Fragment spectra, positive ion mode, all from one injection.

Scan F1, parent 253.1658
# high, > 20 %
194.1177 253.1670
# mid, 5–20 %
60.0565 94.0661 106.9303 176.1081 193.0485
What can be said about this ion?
Best ion formula, uncertain: C12H21N4O2+. (p = 0.62). RT 2.4 min.
Peaks: 253.1670 = precursor; 194.1177 = C11H16NO2+ (CH5N3 lost); 176.1081 = C11H14NO+ (CH7N3O lost); 94.0661 = C6H8N+

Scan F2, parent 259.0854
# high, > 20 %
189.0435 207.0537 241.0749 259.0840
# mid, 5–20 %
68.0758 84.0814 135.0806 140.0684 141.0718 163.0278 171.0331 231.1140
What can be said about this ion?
Mass differences fit H2O to 241.0749. By mass alone: 135.0806 C9H11O+, 84.0814 C5H10N+. Possible markers: 84.0814 (lysine or pipecolate immonium). No formula scored well. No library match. RT 2.5 min.

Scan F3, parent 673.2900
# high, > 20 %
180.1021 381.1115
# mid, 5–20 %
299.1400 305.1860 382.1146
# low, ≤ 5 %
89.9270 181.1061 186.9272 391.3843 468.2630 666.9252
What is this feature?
Tentative formulas, best first: C33H45N4O9S+ (score 0.08, explains 82%). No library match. RT 4.4 min.

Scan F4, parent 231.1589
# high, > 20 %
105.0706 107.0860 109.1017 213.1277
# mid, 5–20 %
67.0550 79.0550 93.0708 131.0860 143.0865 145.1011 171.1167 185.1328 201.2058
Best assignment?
Best ion formula, uncertain: C12H23O4+. (p = 0.74). RT 4.5 min.
Peaks: 145.1011 = C11H13+ (CH10O4 lost); 143.0865 = C11H11+ (CH12O4 lost); 131.0860 = C10H11+; 109.1017 = C8H13+; 107.0860 = C8H11+; 105.0706 = C8H9+; 93.0708 = C7H9+; 79.0550 = C6H7+; 67.0550 = C5H7+

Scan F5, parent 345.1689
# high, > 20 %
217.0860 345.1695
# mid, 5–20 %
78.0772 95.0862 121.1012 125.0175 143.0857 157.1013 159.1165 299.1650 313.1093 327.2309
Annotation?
Best ion formula, uncertain: C20H25O5+. (p = 0.86). RT 4.6 min.
Peaks: 345.1695 = precursor; 299.1650 = C19H23O3+ (CH2O2 lost); 217.0860 = C13H13O3+; 159.1165 = C12H15+; 157.1013 = C12H13+; 143.0857 = C11H11+; 121.1012 = C9H13+; 95.0862 = C7H11+

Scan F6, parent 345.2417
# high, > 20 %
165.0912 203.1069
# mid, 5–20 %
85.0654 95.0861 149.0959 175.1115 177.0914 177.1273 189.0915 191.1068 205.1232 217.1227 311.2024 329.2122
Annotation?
Likely formula C22H32O3 ([M+H]+, ion C22H33O3+). (p = 0.77). RT 5.5 min.
Possible structures for C22H32O3 [M+H]+ (probability): CC(=O)CCC(C)=CCCC1(C)CCc2c(C)c(O)c(C)c(C)c2O1 (12%); CC(=O)Oc1c(C)c(C)c2c(c1C)CCC(C)(CC(C)C=C(C)C)O2 (7%); something else (81%)
Peaks: 329.2122 = C21H29O3+ (CH4 lost); 311.2024 = C21H27O2+ (CH6O lost); 217.1227 = C14H17O2+; 205.1232 = C13H17O2+; 203.1069 = C13H15O2+; 191.1068 = C12H15O2+; 189.0915 = C12H13O2+; 177.1273 = C12H17O+; 177.0914 = C11H13O2+; 175.1115 = C12H15O+; 165.0912 = C10H13O2+; 149.0959 = C10H13O+; 95.0861 = C7H11+; 85.0654 = C5H9O+

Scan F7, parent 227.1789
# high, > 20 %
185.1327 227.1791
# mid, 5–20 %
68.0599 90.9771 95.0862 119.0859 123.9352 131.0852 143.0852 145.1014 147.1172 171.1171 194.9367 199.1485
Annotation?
Best ion formula, uncertain: C17H23+. (p = 0.84). RT 6.7 min.
Peaks: 227.1791 = precursor; 199.1485 = C15H19+ (C2H4 lost); 185.1327 = C14H17+ (C3H6 lost); 171.1171 = C13H15+ (C4H8 lost); 147.1172 = C11H15+ (C6H8 lost); 145.1014 = C11H13+ (C6H10 lost); 143.0852 = C11H11+ (C6H12 lost); 131.0852 = C10H11+ (C7H12 lost); 119.0859 = C9H11+; 95.0862 = C7H11+

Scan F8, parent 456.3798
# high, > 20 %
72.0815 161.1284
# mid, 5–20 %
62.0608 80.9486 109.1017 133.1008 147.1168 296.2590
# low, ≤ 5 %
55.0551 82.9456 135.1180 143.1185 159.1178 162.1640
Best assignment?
Tentative formulas, best first: C25H50N3O4+ (score 0.59, explains 56%). Top candidate: [M+H]+ of C25H49N3O4. Under C25H50N3O4+: assigned ions: 296.2590 C18H34NO2+, 161.1284 C7H17N2O2+, 159.1178 C12H15+, 147.1168 C11H15+, 143.1185 C7H15N2O+, 135.1180 C10H15+, 133.1008 C10H13+, 109.1017 C8H13+, 72.0815 C4H10N+, 62.0608 C2H8NO+, 55.0551 C4H7+. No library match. RT 6.9 min.

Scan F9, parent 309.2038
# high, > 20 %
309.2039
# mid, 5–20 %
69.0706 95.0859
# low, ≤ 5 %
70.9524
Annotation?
Best ion formula, uncertain: C16H30NaO4+. (p = 0.51). RT 7.2 min.
Possible structures for C16H30O4 [M+Na]+ (probability): 2,2,4-Trimethyl-1,3-pentadienol diisobutyrate, CC(C)C(=O)OCC(C)(C)C(OC(=O)C(C)C)C(C)C (48%); something else (52%)
Peaks: 309.2039 = precursor; 95.0859 = C7H11+; 69.0706 = C5H9+

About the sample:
Organism or sample type: Rattus norvegicus
Mass spectrometer: Q Exactive
Strain: Sprague Dawley
Treatment: control diet
Method: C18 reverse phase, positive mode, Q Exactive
Material: feces
Time: time point 3
Latitude and longitude as deposited: 42.06 N, 87.67 W
Sleep: sleep deprivation
Extract: methanol-water methanol-water (1:1)
Data set: ONR Primary - Stool and Plasma
Repository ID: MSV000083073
